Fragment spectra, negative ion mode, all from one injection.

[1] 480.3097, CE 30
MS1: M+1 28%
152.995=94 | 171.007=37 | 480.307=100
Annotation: [M-H]- of C23H48NO7P; a weak lead is GP-NAE 18:0, CCCCCCCCCCCCCCCCCC(=O)NCCOP(=O)(O)OCC(O)CO or something close to it. Likely class: Glycerophospholipids. Confidence 0.51. Eluted at 593 s.
Ranked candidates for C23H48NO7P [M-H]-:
  30% GP-NAE 18:0, CCCCCCCCCCCCCCCCCC(=O)NCCOP(=O)(O)OCC(O)CO
  5% CCCCCCCCCCCCCCCCCC(=O)C(CN)OP(=O)(O)OCC(O)CO
  65% none of these
Fragment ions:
  480.307 = C23H47NO7P- (precursor)
  171.007 = C3H8O6P-
  152.995 = C3H6O5P-

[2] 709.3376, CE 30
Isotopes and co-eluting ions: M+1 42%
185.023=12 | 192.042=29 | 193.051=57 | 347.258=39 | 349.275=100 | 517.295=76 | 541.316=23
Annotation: Formula candidates: C36H54O12P- (score 0.49, explains 100%); C43H49O9- (score 0.08, explains 100%). Eluted at 611 s.

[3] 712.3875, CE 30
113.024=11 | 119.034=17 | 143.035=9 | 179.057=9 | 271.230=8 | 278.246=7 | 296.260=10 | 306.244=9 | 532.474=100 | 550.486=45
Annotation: Low-mass fragments fit 113.024 C5H5O3-. The spectrum may be mixed. Eluted at 626 s.

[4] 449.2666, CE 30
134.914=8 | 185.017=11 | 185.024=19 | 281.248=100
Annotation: Likely formula C22H43O7P ([M-H]-, ion C22H42O7P-). Confidence 0.75. Eluted at 637 s.
Ranked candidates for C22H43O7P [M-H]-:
  30% CCCCCCCCC=CCCCCCCCC(=O)OCC(O)COP(=O)(O)OC
  17% CCCCCCCCC=CCCCCCCCC(=O)OC(CO)COP(=O)(O)OC
  5% (2-methoxy-3-phosphonooxypropyl) (Z)-octadec-9-enoate, CCCCCCCCC=CCCCCCCCC(=O)OCC(COP(=O)(O)O)OC
  48% none of these
Fragment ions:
  281.248 = C18H33O2-

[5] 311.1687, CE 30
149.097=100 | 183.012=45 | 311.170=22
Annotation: Tentative composition C17H27O3S-. Likely class: Benzene and substituted derivatives. Confidence 0.64. The spectrum may be mixed. Eluted at 644 s.
Fragment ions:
  311.170 = C17H27O3S- (precursor)
  183.012 = C8H7O3S-
  149.097 = C10H13O-

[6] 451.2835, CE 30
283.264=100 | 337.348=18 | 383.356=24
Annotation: [M-H]- of C22H45O7P; a weak lead is CCCCCCCCCCCCCCCCCC(=O)OCC(O)COP(=O)(O)OC or something close to it. Likely class: Glycerophospholipids. Confidence 0.69. Eluted at 666 s.
Ranked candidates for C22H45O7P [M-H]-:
  69% CCCCCCCCCCCCCCCCCC(=O)OCC(O)COP(=O)(O)OC
  31% none of these
Fragment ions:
  283.264 = C18H35O2-

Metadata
Species: Ipomoea batatas
Instrument: Shimadzu LCMS-9030
Method: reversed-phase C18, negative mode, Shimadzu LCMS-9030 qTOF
Strain: Atacama
Extract: 80% methanol
Material: leaves
Sample metadata: sample source: leaves Biological Replication; number: 1
Study: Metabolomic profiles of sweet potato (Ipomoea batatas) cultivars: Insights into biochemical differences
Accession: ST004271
